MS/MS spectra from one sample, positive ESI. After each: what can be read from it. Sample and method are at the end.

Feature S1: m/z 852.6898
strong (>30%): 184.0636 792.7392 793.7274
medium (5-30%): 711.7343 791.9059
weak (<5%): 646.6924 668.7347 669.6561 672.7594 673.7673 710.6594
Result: Tentative composition C50H95NO7P+. A better scan would help confirm this. It comes off at 24.2 min.

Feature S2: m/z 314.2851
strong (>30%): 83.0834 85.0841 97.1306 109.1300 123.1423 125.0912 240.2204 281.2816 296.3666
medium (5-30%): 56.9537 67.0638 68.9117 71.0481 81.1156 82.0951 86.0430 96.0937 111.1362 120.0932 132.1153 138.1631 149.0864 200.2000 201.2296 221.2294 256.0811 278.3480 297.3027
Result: Tentative composition C22H36N+. May be an in-source fragment. Much of the strong signal is not assigned to this ion. It comes off at 15.6 min.

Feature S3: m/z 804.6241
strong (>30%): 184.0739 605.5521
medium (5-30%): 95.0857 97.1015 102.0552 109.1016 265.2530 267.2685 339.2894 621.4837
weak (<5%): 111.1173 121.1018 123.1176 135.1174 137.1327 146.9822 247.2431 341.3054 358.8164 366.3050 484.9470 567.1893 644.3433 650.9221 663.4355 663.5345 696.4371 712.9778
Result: Small ions: 109.1016 C8H13+, 102.0552 C4H8NO2+, 97.1015 C7H13+, 95.0857 C7H11+. It comes off at 19.3 min.

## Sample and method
Source: Homo sapiens
MS platform: LTQ Orbitrap Velos
Treatment: viral protein orf9b plasmid
Strain: HEK293T
Material: cells
Time: 48 h
Project: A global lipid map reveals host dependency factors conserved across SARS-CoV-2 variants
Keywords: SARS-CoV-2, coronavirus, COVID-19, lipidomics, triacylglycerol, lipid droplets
